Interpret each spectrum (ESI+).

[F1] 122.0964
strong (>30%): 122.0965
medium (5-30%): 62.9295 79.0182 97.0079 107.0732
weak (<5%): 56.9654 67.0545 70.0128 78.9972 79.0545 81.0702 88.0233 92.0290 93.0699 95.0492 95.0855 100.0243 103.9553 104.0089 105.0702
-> Ion C8H12N+, likely [M+H]+ of C8H11N; structure open. Eluted at 2.1 min.

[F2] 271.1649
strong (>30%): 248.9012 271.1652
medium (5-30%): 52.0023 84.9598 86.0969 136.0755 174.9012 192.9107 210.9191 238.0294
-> Likely inorganic or metal-containing ion. Eluted at 2.1 min.

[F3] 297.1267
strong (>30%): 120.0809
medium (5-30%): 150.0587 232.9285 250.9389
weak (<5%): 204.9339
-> Likely H-Phe-Met-OH, CSCCC(NC(=O)C(N)Cc1ccccc1)C(=O)O or a close isomer (C14H20N2O3S, [M+H]+). Class: Carboxylic acids and derivatives. Eluted at 2.2 min.
Peaks: 150.0587: C5H12NO2S+ loss of C9H9NO; 120.0809: C8H10N+ loss of C6H11NO3S
Chance of each structure for C14H20N2O3S [M+H]+: H-Phe-Met-OH, CSCCC(NC(=O)C(N)Cc1ccccc1)C(=O)O (74%); none of these (26%)

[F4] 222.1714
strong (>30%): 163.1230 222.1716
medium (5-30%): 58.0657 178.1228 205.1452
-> Ion C11H20N5+, likely [M+H]+ of C11H19N5; structure open. Eluted at 2.2 min.
Peaks: 222.1716: C11H20N5+ (precursor); 205.1452: C11H17N4+ loss of NH3; 163.1230: C10H15N2+ loss of CH5N3; 58.0657: C3H8N+ loss of C8H12N4

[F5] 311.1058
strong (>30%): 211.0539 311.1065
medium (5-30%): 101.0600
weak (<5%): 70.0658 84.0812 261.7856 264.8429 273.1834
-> By mass alone: 101.0600 C5H9O2+, 84.0812 C5H10N+. Formula candidates: C14H19N2O4S+ (score 0.36, explains 55%). Eluted at 2.2 min.

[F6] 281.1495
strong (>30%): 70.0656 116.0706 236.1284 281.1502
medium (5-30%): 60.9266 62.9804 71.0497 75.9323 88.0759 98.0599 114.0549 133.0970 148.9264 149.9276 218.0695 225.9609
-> Ion formula probably C14H21N2O4+. Eluted at 2.2 min.
Peaks: 281.1502: C14H21N2O4+ (precursor); 236.1284: C13H18NO3+ loss of CH3NO; 133.0970: C5H13N2O2+ loss of C9H8O2; 116.0706: C5H10NO2+ loss of C9H11NO2; 114.0549: C5H8NO2+ loss of C9H13NO2; 98.0599: C5H8NO+ loss of C9H13NO3; 88.0759: C4H10NO+ loss of C10H11NO3; 71.0497: C4H7O+; 70.0656: C4H8N+
Chance of each structure for C14H20N2O4 [M+H]+: NCCCC(NC(Cc1ccccc1)C(=O)O)C(=O)O (17%); 2-amino-5-[[2-(4-methoxyphenyl)acetyl]amino]pentanoic acid, COc1ccc(CC(=O)NCCCC(N)C(=O)O)cc1 (7%); NCCCC(NC(=O)CCc1ccc(O)cc1)C(=O)O (in silico) (3%); none of these (73%)

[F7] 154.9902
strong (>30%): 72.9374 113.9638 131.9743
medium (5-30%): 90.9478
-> Likely inorganic or metal-containing ion. Eluted at 2.2 min.

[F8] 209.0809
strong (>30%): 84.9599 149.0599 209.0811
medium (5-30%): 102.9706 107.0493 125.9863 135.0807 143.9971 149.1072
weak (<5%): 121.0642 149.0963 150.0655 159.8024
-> Ion formula probably C11H13O4+. This scan alone may not settle the call. Eluted at 2.1 min.

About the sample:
Species: Rattus norvegicus
Acquired on: Q Exactive
Preparation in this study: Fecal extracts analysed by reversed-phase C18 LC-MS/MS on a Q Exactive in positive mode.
Treatment: control diet
Material: feces
Setting: chronic disruption of rhythms
Data set: ONR Primary - Rat - fecal
Accession: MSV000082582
